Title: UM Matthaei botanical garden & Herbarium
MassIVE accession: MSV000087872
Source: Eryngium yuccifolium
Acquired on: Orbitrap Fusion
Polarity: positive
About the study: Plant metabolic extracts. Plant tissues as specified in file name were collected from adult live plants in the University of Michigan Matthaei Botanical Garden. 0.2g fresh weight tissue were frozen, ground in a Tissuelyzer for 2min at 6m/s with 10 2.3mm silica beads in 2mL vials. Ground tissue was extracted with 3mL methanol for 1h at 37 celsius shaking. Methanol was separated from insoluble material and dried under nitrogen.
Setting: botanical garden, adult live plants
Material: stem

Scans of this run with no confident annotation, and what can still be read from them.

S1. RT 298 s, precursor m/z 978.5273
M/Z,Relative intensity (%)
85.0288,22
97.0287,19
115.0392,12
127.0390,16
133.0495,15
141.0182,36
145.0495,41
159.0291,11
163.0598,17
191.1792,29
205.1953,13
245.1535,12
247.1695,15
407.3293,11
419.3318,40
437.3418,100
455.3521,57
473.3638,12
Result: Tentatively CC1(C)CC(O)C2(CO)C(C1)C1=CCC3C4(C)CCC(OC5OC(C(=O)O)C(O)C(OC6OCC(O)C(O)C6O)C5OC5OC(CO)C(O)C(O)C5O)C(C)(C)C4CCC3(C)C1(C)C(O)C2O or a related isomer (C47H76O20, [M+NH4]+). Confidence 0.52.
Peak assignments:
  85.0288 = C4H5O2+
  97.0287 = C5H5O2+
  115.0392 = C5H7O3+
  127.0390 = C6H7O3+
  133.0495 = C5H9O4+
  141.0182 = C6H5O4+
  145.0495 = C6H9O4+
  159.0291 = C6H7O5+
  163.0598 = C6H11O5+
  191.1792 = C14H23+
  205.1953 = C15H25+
  245.1535 = C16H21O2+
  247.1695 = C16H23O2+
  407.3293 = C29H43O+
  419.3318 = C30H43O+
  437.3418 = C30H45O2+
  455.3521 = C30H47O3+
  473.3638 = C30H49O4+

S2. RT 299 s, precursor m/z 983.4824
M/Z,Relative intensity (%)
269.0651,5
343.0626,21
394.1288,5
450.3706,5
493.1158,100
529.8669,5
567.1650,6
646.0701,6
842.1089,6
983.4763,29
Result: Ion formula probably C47H76NaO20+. Confidence 0.73.
Peak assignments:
  269.0651 = C12H13O7+
  343.0626 = C12H16NaO10+
  983.4763 = C47H76NaO20+ (precursor)
Chance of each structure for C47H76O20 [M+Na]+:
  0.11 Aesculioside Ic, CC1(C)CC2C3=CCC4C5(C)CCC(OC6OC(C(=O)O)C(O)C(OC7OC(CO)C(O)C7O)C6OC6OC(CO)C(O)C(O)C6O)C(C)(C)C5CCC4(C)C3(C)CC(O)C2(CO)C(O)C1O
  0.89 none of these

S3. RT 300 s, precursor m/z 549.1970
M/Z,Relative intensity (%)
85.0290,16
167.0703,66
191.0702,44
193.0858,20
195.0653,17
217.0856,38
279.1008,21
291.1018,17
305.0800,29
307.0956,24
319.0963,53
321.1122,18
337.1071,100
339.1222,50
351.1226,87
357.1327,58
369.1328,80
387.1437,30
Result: Tentatively COc1cc(C2Oc3c(OC)cc(C=CC=O)cc3C2COC2OC(CO)C(O)C(O)C2O)cc(OC)c1O or a related isomer (C27H32O12, [M+H]+). Likely class: 2-arylbenzofuran flavonoids. Confidence 0.51.
Peak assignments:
  85.0290 = C4H5O2+
  167.0703 = C9H11O3+
  191.0702 = C11H11O3+
  193.0858 = C11H13O3+
  195.0653 = C10H11O4+
  217.0856 = C13H13O3+
  279.1008 = C18H15O3+
  291.1018 = C19H15O3+
  307.0956 = C19H15O4+
  321.1122 = C20H17O4+
  337.1071 = C20H17O5+
  339.1222 = C20H19O5+
  351.1226 = C21H19O5+
  357.1327 = C20H21O6+
  369.1328 = C21H21O6+
  387.1437 = C21H23O7+
Chance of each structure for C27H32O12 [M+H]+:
  0.29 COc1cc(C2Oc3c(OC)cc(C=CC=O)cc3C2COC2OC(CO)C(O)C(O)C2O)cc(OC)c1O
  0.71 none of these

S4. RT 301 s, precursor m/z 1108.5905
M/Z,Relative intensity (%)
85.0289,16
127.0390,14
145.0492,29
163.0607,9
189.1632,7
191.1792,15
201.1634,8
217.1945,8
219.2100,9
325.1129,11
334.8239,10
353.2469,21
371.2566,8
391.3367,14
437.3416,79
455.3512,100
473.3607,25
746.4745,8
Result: Tentatively CC1(C)CCC2(C(=O)OC3OC(CO)C(O)C(O)C3O)CCC3(C)C(=CCC4C5(C)CCC(OC6OCC(O)C(OC7OC(CO)C(O)C(O)C7O)C6OC6OC(CO)C(O)C(O)C6O)C(C)(CO)C5CCC43C)C2C1 or a related isomer (C53H86O23, [M+NH4]+). Likely class: Prenol lipids. Confidence 0.52.
Peak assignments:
  85.0289 = C4H5O2+
  127.0390 = C6H7O3+
  145.0492 = C6H9O4+
  163.0607 = C6H11O5+
  189.1632 = C14H21+
  191.1792 = C14H23+
  201.1634 = C15H21+
  217.1945 = C16H25+
  219.2100 = C16H27+
  325.1129 = C12H21O10+
  353.2469 = C24H33O2+
  371.2566 = C24H35O3+
  391.3367 = C29H43+
  437.3416 = C30H45O2+
  455.3512 = C30H47O3+
  473.3607 = C30H49O4+

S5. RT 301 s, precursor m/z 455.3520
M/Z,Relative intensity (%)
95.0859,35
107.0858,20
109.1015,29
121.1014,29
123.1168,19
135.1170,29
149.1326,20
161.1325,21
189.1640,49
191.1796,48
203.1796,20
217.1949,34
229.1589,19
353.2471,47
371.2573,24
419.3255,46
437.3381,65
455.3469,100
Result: Small ions: 161.1325 C12H17+, 149.1326 C11H17+, 123.1168 C9H15+, 109.1015 C8H13+, 107.0858 C8H11+, 95.0859 C7H11+.

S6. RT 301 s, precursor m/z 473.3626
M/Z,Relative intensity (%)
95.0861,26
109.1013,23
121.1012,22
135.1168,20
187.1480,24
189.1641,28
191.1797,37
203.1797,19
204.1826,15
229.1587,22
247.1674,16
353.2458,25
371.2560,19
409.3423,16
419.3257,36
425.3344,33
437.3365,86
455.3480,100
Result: Small ions: 109.1013 C8H13+, 95.0861 C7H11+.

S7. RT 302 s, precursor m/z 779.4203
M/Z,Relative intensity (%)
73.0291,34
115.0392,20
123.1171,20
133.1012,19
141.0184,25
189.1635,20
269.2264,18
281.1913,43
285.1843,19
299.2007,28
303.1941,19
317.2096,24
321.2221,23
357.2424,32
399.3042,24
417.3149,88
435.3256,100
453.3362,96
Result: C41H63O14+; most likely C41H62O14 as [M+H]+. No structure assigned. Confidence 0.82.
Peak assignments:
  73.0291 = C3H5O2+
  115.0392 = C5H7O3+
  123.1171 = C9H15+
  133.1012 = C10H13+
  141.0184 = C6H5O4+
  189.1635 = C14H21+
  269.2264 = C20H29+
  281.1913 = C20H25O+
  285.1843 = C19H25O2+
  299.2007 = C20H27O2+
  321.2221 = C23H29O+
  357.2424 = C23H33O3+
  399.3042 = C30H39+
  417.3149 = C30H41O+
  435.3256 = C30H43O2+
  453.3362 = C30H45O3+

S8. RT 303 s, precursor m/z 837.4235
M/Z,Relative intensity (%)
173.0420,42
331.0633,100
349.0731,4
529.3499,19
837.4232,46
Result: Ion formula probably C41H66NaO16+. Confidence 0.84.
Peak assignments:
  173.0420 = C5H10NaO5+
  331.0633 = C11H16NaO10+
  529.3499 = C30H50NaO6+
  837.4232 = C41H66NaO16+ (precursor)

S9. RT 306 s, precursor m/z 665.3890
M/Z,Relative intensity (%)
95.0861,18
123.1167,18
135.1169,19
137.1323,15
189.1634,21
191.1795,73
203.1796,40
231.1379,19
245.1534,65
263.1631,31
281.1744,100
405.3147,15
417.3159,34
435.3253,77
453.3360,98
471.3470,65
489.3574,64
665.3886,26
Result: C36H57O11+; most likely C36H56O11 as [M+H]+. No structure assigned. Confidence 0.83.
Peak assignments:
  95.0861 = C7H11+
  123.1167 = C9H15+
  137.1323 = C10H17+
  189.1634 = C14H21+
  191.1795 = C14H23+
  203.1796 = C15H23+
  231.1379 = C15H19O2+
  245.1534 = C16H21O2+
  263.1631 = C16H23O3+
  281.1744 = C16H25O4+
  405.3147 = C29H41O+
  435.3253 = C30H43O2+
  453.3360 = C30H45O3+
  471.3470 = C30H47O4+
  489.3574 = C30H49O5+
  665.3886 = C36H57O11+ (precursor)

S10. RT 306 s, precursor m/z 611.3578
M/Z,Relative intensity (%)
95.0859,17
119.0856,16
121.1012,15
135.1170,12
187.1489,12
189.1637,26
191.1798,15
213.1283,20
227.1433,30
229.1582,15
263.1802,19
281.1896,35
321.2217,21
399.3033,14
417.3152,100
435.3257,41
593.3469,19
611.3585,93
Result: Ion formula probably C36H51O8+. Confidence 0.77.
Peak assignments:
  95.0859 = C7H11+
  119.0856 = C9H11+
  187.1489 = C14H19+
  189.1637 = C14H21+
  191.1798 = C14H23+
  213.1283 = C15H17O+
  227.1433 = C16H19O+
  229.1582 = C16H21O+
  263.1802 = C20H23+
  281.1896 = C20H25O+
  321.2217 = C23H29O+
  399.3033 = C30H39+
  417.3152 = C30H41O+
  435.3257 = C30H43O2+
  593.3469 = C36H49O7+ loss of H2O
  611.3585 = C36H51O8+ (precursor)

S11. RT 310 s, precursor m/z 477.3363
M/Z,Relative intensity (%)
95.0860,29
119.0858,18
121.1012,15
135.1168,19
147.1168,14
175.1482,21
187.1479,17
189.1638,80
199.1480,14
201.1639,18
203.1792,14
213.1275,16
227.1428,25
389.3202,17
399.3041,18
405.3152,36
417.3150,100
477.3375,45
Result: Ion formula probably C32H45O3+. Confidence 0.84.
Peak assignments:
  95.0860 = C7H11+
  119.0858 = C9H11+
  147.1168 = C11H15+
  175.1482 = C13H19+
  187.1479 = C14H19+
  189.1638 = C14H21+
  199.1480 = C15H19+
  201.1639 = C15H21+
  203.1792 = C15H23+
  213.1275 = C15H17O+
  227.1428 = C16H19O+
  389.3202 = C29H41+ loss of C3H4O3
  399.3041 = C30H39+ loss of C2H6O3
  405.3152 = C29H41O+ loss of C3H4O2
  417.3150 = C30H41O+ loss of C2H4O2
  477.3375 = C32H45O3+ (precursor)

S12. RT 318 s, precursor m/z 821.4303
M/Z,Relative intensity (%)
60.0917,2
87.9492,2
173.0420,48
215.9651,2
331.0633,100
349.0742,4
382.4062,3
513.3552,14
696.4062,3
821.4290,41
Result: Ion formula probably C41H66NaO15+. Confidence 0.84.
Peak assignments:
  173.0420 = C5H10NaO5+
  331.0633 = C11H16NaO10+
  513.3552 = C30H50NaO5+
  821.4290 = C41H66NaO15+ (precursor)

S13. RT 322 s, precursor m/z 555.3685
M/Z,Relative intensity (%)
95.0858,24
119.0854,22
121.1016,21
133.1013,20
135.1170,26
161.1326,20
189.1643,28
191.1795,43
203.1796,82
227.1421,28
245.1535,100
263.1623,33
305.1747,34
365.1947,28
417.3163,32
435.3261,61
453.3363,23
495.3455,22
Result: C34H51O6+; most likely C34H50O6 as [M+H]+. No structure assigned. Confidence 0.83.
Peak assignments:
  95.0858 = C7H11+
  119.0854 = C9H11+
  133.1013 = C10H13+
  161.1326 = C12H17+
  189.1643 = C14H21+
  191.1795 = C14H23+
  203.1796 = C15H23+
  227.1421 = C16H19O+
  245.1535 = C16H21O2+
  305.1747 = C18H25O4+
  365.1947 = C20H29O6+
  417.3163 = C30H41O+
  435.3261 = C30H43O2+
  453.3363 = C30H45O3+
  495.3455 = C32H47O4+ loss of C2H4O2
Chance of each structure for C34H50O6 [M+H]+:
  0.10 CC(=O)OCC12CCC3(C)C(CCC4C5(C)CCC(OC(C)=O)C(C)(C)C5CCC43C)C1=C(C(C)C)C(=O)C2=O
  0.90 none of these

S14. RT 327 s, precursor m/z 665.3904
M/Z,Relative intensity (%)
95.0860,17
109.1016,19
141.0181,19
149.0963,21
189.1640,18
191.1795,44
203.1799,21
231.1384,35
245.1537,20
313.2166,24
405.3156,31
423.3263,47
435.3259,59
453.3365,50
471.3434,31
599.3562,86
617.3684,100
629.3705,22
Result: C36H57O11+; most likely C36H56O11 as [M+H]+. No structure assigned. Confidence 0.83.
Peak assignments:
  95.0860 = C7H11+
  109.1016 = C8H13+
  141.0181 = C6H5O4+
  149.0963 = C10H13O+
  189.1640 = C14H21+
  191.1795 = C14H23+
  203.1799 = C15H23+
  231.1384 = C15H19O2+
  245.1537 = C16H21O2+
  313.2166 = C21H29O2+
  405.3156 = C29H41O+
  423.3263 = C29H43O2+
  435.3259 = C30H43O2+
  453.3365 = C30H45O3+
  599.3562 = C35H51O8+ loss of CH6O3
  617.3684 = C35H53O9+ loss of CH4O2
  629.3705 = C36H53O9+ loss of 2 H2O

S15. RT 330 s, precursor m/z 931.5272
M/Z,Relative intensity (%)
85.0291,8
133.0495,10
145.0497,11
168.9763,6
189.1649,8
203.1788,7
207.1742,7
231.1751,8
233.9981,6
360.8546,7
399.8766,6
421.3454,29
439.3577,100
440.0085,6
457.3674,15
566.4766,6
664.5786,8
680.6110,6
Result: Tentatively CC1(C)CCC2(CO)C(O)CC3(C)C(=CCC4C5(C)CCC(OC6OCC(O)C(O)C6OC6OC(CO)C(OC7OC(CO)C(O)C(O)C7O)C(O)C6O)C(C)(CO)C5CCC43C)C2C1 or a related isomer (C47H78O18, [M+H]+). Likely class: Prenol lipids. Confidence 0.51.
Peak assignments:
  85.0291 = C4H5O2+
  133.0495 = C5H9O4+
  145.0497 = C6H9O4+
  189.1649 = C14H21+
  203.1788 = C15H23+
  207.1742 = C14H23O+
  231.1751 = C16H23O+
  421.3454 = C30H45O+
  439.3577 = C30H47O2+
  457.3674 = C30H49O3+

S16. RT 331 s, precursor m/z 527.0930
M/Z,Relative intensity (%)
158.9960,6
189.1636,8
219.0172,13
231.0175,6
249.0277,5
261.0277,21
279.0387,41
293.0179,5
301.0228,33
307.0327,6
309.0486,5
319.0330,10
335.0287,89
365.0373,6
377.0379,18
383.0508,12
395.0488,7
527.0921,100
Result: Ion formula probably C27H20NaO10+. Another ion of the same compound would help confirm this.

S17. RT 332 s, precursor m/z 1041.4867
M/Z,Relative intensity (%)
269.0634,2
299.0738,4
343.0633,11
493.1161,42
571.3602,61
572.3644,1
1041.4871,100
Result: C49H78NaO22+; most likely C49H78O22 as [M+Na]+. No structure assigned.

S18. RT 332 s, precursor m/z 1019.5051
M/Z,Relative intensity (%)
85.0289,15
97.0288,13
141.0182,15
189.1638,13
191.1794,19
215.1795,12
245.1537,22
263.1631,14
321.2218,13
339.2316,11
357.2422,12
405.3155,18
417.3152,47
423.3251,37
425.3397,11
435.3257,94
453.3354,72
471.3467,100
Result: Tentatively CC(=O)OC1C(O)C2(CO)C(CC1(C)C)C1=CCC3C4(C)CCC(OC5OC(C(=O)O)C(O)C(OC6OCC(O)C(O)C6O)C5OC5OC(CO)C(O)C(O)C5O)C(C)(C)C4CCC3(C)C1(C)C(O)C2O or a related isomer (C49H78O22, [M+H]+). Confidence 0.63.
Peak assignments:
  85.0289 = C4H5O2+
  97.0288 = C5H5O2+
  141.0182 = C6H5O4+
  189.1638 = C14H21+
  191.1794 = C14H23+
  215.1795 = C16H23+
  245.1537 = C16H21O2+
  263.1631 = C16H23O3+
  321.2218 = C23H29O+
  339.2316 = C23H31O2+
  357.2422 = C23H33O3+
  405.3155 = C29H41O+
  417.3152 = C30H41O+
  423.3251 = C29H43O2+
  425.3397 = C29H45O2+
  435.3257 = C30H43O2+
  453.3354 = C30H45O3+
  471.3467 = C30H47O4+
Chance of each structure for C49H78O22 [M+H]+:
  0.63 CC(=O)OC1C(O)C2(CO)C(CC1(C)C)C1=CCC3C4(C)CCC(OC5OC(C(=O)O)C(O)C(OC6OCC(O)C(O)C6O)C5OC5OC(CO)C(O)C(O)C5O)C(C)(C)C4CCC3(C)C1(C)C(O)C2O
  0.10 CC(=O)OC1C(O)C(C)(C)CC2C3=CCC4C5(C)CCC(OC6OC(C(=O)O)C(OC7OC(CO)C(O)C(O)C7O)C(O)C6OC6OCC(O)C(O)C6O)C(C)(CO)C5CCC4(C)C3(C)CC(O)C21CO
  0.27 none of these

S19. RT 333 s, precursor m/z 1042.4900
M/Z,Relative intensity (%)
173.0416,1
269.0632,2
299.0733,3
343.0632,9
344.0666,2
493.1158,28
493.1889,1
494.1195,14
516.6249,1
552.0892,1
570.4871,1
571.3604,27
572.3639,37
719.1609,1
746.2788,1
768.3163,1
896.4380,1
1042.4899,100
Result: Ion formula probably C50H76NO22+. A better scan would help confirm this.

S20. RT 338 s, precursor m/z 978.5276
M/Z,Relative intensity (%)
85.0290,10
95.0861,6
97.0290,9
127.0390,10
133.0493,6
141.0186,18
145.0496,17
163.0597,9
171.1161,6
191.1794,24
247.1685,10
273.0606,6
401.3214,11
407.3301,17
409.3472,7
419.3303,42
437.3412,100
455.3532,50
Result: Tentatively CC1(C)CC(O)C2(CO)C(C1)C1=CCC3C4(C)CCC(OC5OC(C(=O)O)C(O)C(OC6OCC(O)C(O)C6O)C5OC5OC(CO)C(O)C(O)C5O)C(C)(C)C4CCC3(C)C1(C)C(O)C2O or a related isomer (C47H76O20, [M+NH4]+). Confidence 0.52.
Peak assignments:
  85.0290 = C4H5O2+
  95.0861 = C7H11+
  97.0290 = C5H5O2+
  127.0390 = C6H7O3+
  133.0493 = C5H9O4+
  141.0186 = C6H5O4+
  145.0496 = C6H9O4+
  163.0597 = C6H11O5+
  171.1161 = C13H15+
  191.1794 = C14H23+
  247.1685 = C16H23O2+
  273.0606 = C11H13O8+
  401.3214 = C30H41+
  407.3301 = C29H43O+
  409.3472 = C29H45O+
  419.3303 = C30H43O+
  437.3412 = C30H45O2+
  455.3532 = C30H47O3+

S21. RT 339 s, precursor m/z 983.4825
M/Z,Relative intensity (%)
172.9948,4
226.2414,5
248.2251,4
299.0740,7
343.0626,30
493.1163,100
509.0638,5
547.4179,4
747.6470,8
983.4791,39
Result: Ion formula probably C47H76NaO20+. Confidence 0.73.
Peak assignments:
  299.0740 = C11H16NaO8+
  343.0626 = C12H16NaO10+
  493.1163 = C17H26NaO15+
  547.4179 = C37H55O3+
  983.4791 = C47H76NaO20+ (precursor)
Chance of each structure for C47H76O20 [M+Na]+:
  0.11 Aesculioside Ic, CC1(C)CC2C3=CCC4C5(C)CCC(OC6OC(C(=O)O)C(O)C(OC7OC(CO)C(O)C7O)C6OC6OC(CO)C(O)C(O)C6O)C(C)(C)C5CCC4(C)C3(C)CC(O)C2(CO)C(O)C1O
  0.89 none of these

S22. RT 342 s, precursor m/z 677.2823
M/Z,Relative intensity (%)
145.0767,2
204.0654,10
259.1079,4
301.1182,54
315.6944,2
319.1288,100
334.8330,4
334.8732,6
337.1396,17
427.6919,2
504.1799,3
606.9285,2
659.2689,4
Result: Ranked ion formulas (unconfirmed): C35H41N4O10+ (score 0.26, explains 71%).

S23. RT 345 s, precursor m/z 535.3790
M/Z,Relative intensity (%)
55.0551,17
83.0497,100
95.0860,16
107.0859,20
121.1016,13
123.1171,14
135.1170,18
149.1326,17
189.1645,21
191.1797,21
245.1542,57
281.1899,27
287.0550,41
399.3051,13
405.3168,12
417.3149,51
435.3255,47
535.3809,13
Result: Ion formula probably C35H51O4+. Likely class: Prenol lipids. Confidence 0.89.
Peak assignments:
  55.0551 = C4H7+
  83.0497 = C5H7O+
  95.0860 = C7H11+
  107.0859 = C8H11+
  123.1171 = C9H15+
  149.1326 = C11H17+
  189.1645 = C14H21+
  191.1797 = C14H23+
  245.1542 = C16H21O2+
  281.1899 = C20H25O+
  399.3051 = C30H39+
  405.3168 = C29H41O+
  417.3149 = C30H41O+
  435.3255 = C30H43O2+
  535.3809 = C35H51O4+ (precursor)

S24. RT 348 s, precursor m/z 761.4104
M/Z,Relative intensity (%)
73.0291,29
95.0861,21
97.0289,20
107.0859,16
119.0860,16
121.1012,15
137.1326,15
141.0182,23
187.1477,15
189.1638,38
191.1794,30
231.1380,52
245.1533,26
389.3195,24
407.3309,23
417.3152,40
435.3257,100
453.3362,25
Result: Ion formula probably C41H61O13+. Confidence 0.62.
Peak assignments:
  73.0291 = C3H5O2+
  95.0861 = C7H11+
  97.0289 = C5H5O2+
  107.0859 = C8H11+
  119.0860 = C9H11+
  137.1326 = C10H17+
  141.0182 = C6H5O4+
  187.1477 = C14H19+
  189.1638 = C14H21+
  191.1794 = C14H23+
  231.1380 = C15H19O2+
  245.1533 = C16H21O2+
  389.3195 = C29H41+
  407.3309 = C29H43O+
  417.3152 = C30H41O+
  435.3257 = C30H43O2+
  453.3362 = C30H45O3+

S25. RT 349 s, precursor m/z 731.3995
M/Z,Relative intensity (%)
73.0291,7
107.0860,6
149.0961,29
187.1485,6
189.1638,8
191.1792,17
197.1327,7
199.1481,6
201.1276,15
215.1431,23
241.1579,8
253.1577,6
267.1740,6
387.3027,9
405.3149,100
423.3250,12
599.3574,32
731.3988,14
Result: Ion formula probably C40H59O12+. A better scan would help confirm this. Confidence 0.74.
Peak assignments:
  73.0291 = C3H5O2+
  107.0860 = C8H11+
  149.0961 = C10H13O+
  187.1485 = C14H19+
  189.1638 = C14H21+
  191.1792 = C14H23+
  197.1327 = C15H17+
  199.1481 = C15H19+
  201.1276 = C14H17O+
  215.1431 = C15H19O+
  241.1579 = C17H21O+
  253.1577 = C18H21O+
  267.1740 = C19H23O+
  405.3149 = C29H41O+
  423.3250 = C29H43O2+
  599.3574 = C35H51O8+
  731.3988 = C40H59O12+ (precursor)
